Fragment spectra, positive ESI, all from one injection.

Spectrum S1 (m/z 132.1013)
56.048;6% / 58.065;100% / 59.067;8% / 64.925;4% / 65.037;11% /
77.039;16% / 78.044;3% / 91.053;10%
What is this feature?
Ion formula C6H14NO2+; adduct and structure open. A better scan would help confirm this. Estimated probability 0.98. Observed at 3.6 min.

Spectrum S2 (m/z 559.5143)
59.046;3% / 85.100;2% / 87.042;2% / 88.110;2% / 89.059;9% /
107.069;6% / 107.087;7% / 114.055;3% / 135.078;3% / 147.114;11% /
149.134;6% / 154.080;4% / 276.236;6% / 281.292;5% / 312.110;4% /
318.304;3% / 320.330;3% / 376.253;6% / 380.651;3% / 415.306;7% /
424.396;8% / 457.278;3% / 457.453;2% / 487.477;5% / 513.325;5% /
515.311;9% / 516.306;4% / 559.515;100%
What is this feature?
Ion formula C34H68N2NaO2+; adduct and structure open. This ion alone may not settle the call. Observed at 5.2 min.

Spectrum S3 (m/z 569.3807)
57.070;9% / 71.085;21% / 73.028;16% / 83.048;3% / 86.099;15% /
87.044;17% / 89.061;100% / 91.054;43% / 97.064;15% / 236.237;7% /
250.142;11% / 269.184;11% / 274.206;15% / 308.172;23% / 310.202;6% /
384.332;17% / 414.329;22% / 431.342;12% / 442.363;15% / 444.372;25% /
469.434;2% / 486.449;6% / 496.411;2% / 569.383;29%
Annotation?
Ion C30H58NaO6S+, likely [M+Na]+ of C30H58O6S; structure open. This ion alone may not settle the call. Estimated probability 0.89. Observed at 4.9 min.

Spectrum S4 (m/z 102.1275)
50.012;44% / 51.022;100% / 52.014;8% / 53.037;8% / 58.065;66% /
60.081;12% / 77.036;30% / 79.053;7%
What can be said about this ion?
Neutral losses: C3H6 to 60.081. Ion C6H16N+, likely [M+H]+ of C6H15N; structure open. Observed at 3.5 min.

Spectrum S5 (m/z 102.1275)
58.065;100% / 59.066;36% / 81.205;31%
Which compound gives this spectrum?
Ion C6H16N+, likely [M+H]+ of C6H15N; structure open. A better scan would help confirm this. Estimated probability 0.91. Observed at 5.3 min.
Ranked candidates for C6H15N [M+H]+: 0.35 Triethylamine, CCN(CC)CC; 0.09 hexylamine, CCCCCCN; 0.06 methanidyl(3-methylbutyl)azanium, [CH2-][NH2+]CCC(C)C; 0.50 not listed

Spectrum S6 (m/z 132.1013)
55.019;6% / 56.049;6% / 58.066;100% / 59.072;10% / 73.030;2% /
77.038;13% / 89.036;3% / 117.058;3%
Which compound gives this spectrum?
Ion C6H14NO2+, likely [M+H]+ of C6H13NO2; structure open. Estimated probability 0.72. Observed at 4.7 min.
Ranked candidates: 0.32 Alanine betaine, CC(C(=O)[O-])[N+](C)(C)C as [M+H]+; 0.07 (2-methoxy-2-oxoethyl)-trimethylazanium, COC(=O)C[N+](C)(C)C as [M]+; 0.04 Beta-alanine betaine, C[N+](C)(C)CCC(=O)[O-] as [M+H]+; 0.04 (3-hydroxy-2-oxopropyl)-trimethylazanium, C[N+](C)(C)CC(=O)CO as [M]+; 0.53 not listed

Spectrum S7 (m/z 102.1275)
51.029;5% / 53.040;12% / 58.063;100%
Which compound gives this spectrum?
Ion formula C6H16N+; adduct and structure open. A better scan would help confirm this. Some main peaks are unassigned, so the spectrum may be mixed. Observed at 4.2 min.

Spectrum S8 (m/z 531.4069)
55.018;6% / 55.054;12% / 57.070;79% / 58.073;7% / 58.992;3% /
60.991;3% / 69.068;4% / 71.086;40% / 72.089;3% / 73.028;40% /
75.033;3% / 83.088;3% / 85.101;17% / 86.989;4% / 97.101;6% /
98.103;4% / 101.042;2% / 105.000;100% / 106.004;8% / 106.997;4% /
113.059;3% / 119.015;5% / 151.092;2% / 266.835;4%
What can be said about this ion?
Likely CCCCCCCCCCCCOC(=O)CCSCCC(=O)OCCCCCCC(O)CCCCC or a close isomer (C30H58O5S, [M+H]+). Likely class: Carboxylic acids and derivatives. Estimated probability 0.84. Observed at 5.0 min.
Ranked candidates for C30H58O5S [M+H]+: 0.30 Didodecyl 3,3'-sulphinylbispropionate, CCCCCCCCCCCCOC(=O)CC[S+]([O-])CCC(=O)OCCCCCCCCCCCC; 0.05 CCCCCCCCCCCCOC(=O)CCSCCC(=O)OCCCCCCC(O)CCCCC; 0.04 CCCCCCCCCCCCOC(=O)CCSCC(O)C(=O)OCCCCCCCCCCCC; 0.03 CC(C)CCCCCCCCCOC(=O)CC[S+]([O-])CCC(=O)OCCCCCCCCCC(C)C (in silico); 0.03 CCCCCCCCCCCCOC(=O)CCSCCC(=O)OCCCCCCCCCCCCO (in silico); 0.55 not listed

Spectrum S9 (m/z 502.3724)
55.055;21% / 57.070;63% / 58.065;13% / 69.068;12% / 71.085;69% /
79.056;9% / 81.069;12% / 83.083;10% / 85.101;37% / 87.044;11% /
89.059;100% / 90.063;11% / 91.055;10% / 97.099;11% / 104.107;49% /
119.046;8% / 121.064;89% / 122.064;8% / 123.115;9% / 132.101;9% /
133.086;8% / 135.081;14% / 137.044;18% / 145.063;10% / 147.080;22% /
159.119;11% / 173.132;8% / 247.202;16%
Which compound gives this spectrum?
Tentative composition C27H52NO7+. A better scan would help confirm this. Estimated probability 0.81. Observed at 3.5 min.

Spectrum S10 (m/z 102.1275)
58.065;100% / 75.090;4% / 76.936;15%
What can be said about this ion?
Ion C6H16N+, likely [M+H]+ of C6H15N; structure open. Estimated probability 0.93. Observed at 4.9 min.
Ranked candidates for C6H15N [M+H]+: 0.36 Triethylamine, CCN(CC)CC; 0.14 1,3-Dimethylbutylamine, CC(C)CC(C)N; 0.07 Dipropylamine, CCCNCCC; 0.43 not listed

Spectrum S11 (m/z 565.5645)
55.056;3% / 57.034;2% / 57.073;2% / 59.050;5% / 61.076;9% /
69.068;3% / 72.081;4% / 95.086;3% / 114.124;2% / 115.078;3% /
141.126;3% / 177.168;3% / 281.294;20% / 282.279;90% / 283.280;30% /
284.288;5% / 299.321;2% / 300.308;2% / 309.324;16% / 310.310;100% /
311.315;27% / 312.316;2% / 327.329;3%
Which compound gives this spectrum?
Likely N-[2-(hexadecanoylamino)ethyl]octadecanamide, CCCCCCCCCCCCCCCCCC(=O)NCCNC(=O)CCCCCCCCCCCCCCC or a close isomer (C36H72N2O2, [M+H]+). Estimated probability 0.71. Observed at 4.9 min.
Ranked candidates for C36H72N2O2 [M+H]+: 0.71 N-[2-(hexadecanoylamino)ethyl]octadecanamide, CCCCCCCCCCCCCCCCCC(=O)NCCNC(=O)CCCCCCCCCCCCCCC; 0.29 not listed

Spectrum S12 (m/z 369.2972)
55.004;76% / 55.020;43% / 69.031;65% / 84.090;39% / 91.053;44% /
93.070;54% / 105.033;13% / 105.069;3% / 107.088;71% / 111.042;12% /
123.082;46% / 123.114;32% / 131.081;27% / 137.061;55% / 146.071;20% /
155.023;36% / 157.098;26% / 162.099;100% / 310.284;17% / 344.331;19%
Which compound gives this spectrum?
Tentative composition C22H41O4+. A better scan would help confirm this. Some main peaks are unassigned, so the spectrum may be mixed. Observed at 3.9 min.

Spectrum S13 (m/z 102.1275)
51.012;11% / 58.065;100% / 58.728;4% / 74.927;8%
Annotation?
Ion C6H16N+, likely [M+H]+ of C6H15N; structure open. Likely class: Organonitrogen compounds. Estimated probability 0.95. Observed at 5.5 min.
Ranked candidates for C6H15N [M+H]+: 0.38 Triethylamine, CCN(CC)CC; 0.09 Dipropylamine, CCCNCCC; 0.08 1,3-Dimethylbutylamine, CC(C)CC(C)N; 0.07 N,N-dimethylbutylamine, CCCCN(C)C; 0.38 not listed

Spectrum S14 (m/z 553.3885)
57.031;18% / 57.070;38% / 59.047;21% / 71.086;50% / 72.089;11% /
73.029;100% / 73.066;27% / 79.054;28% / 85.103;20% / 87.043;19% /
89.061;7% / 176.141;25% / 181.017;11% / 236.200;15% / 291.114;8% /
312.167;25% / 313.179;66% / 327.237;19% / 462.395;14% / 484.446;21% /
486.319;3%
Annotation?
Tentative composition C30H58NaO5S+. A better scan would help confirm this. Estimated probability 0.69. Observed at 5.0 min.
Ranked candidates for C30H58O5S [M+Na]+: 0.24 Didodecyl 3,3'-sulphinylbispropionate, CCCCCCCCCCCCOC(=O)CC[S+]([O-])CCC(=O)OCCCCCCCCCCCC; 0.76 not listed

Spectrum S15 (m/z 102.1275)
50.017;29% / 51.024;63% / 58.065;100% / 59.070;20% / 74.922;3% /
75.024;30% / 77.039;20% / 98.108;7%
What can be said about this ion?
Ion formula C6H16N+; adduct and structure open. A better scan would help confirm this. Observed at 4.2 min.

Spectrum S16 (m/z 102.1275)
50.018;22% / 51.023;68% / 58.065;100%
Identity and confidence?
[M+H]+ of C6H15N, probably Triethylamine, CCN(CC)CC. Estimated probability 0.76. Observed at 4.6 min.
Ranked candidates for C6H15N [M+H]+: 0.76 Triethylamine, CCN(CC)CC; 0.24 not listed

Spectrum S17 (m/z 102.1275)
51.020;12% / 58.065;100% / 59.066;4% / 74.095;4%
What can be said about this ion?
[M+H]+ of C6H15N, probably Triethylamine, CCN(CC)CC. Likely class: Organonitrogen compounds. Estimated probability 0.76. Observed at 4.9 min.
Ranked candidates for C6H15N [M+H]+: 0.76 Triethylamine, CCN(CC)CC; 0.24 not listed

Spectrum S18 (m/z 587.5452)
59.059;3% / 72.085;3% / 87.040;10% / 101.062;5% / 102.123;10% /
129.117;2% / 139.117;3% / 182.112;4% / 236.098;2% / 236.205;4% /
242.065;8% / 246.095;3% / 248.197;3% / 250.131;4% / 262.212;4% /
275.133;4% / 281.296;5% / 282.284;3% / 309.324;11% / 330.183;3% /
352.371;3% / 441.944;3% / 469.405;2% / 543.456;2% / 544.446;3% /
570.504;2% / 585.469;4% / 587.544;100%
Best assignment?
Ion formula C36H72N2NaO2+; adduct and structure open. This ion alone may not settle the call. Observed at 5.0 min.

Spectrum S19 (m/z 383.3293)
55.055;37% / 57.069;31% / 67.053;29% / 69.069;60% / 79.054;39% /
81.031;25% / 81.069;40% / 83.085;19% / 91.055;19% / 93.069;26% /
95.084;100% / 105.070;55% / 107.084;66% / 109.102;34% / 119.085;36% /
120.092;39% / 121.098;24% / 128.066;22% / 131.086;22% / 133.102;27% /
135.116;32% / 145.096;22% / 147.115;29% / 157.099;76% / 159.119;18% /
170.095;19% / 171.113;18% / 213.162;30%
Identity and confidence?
Fragment formulas: 107.084 C8H11+, 105.070 C8H9+, 81.069 C6H9+, 79.054 C6H7+, 69.069 C5H9+, 55.055 C4H7+. Ion formula C27H43O+; adduct and structure open. Estimated probability 1.00. Observed at 4.5 min.
Ranked candidates: 0.30 7-dehydrodesmosterol, CC(C)=CCCC(C)C1CCC2C3=CC=C4CC(O)CCC4(C)C3CCC21C as [M+H]+; 0.17 CC1=C(C=CC2=CCCC3(C)C2CCC3C(C)C=CCC(C)C)CC(O)CC1 as [M+H]+; 0.13 CC(C)C1CCC1(C)C1CCC2C3=CC=C4CC(O)CCC4(C)C3CCC21C as [M+H]+; 0.09 CC(C)CC=CC(C)C1CCC2C3CC(=O)C45CC4CCC5(C)C3CCC12C as [M+H]+; 0.05 alfacalcidol, C=C1C(=CC=C2CCCC3(C)C2CCC3C(C)CCCC(C)C)CC(O)CC1O as [M+H-H2O]+; 0.26 not listed

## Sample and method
Source given for the study: Marine sponges, algae and tunicates
Study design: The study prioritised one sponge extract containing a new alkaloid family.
Sample metadata: material: marine sponge n-BuOH extract; method: UPLC-QTOF MS/MS, Agilent 6545; extract: n-BuOH partition of EtOH extract
Dataset: Marine Specimens Lab
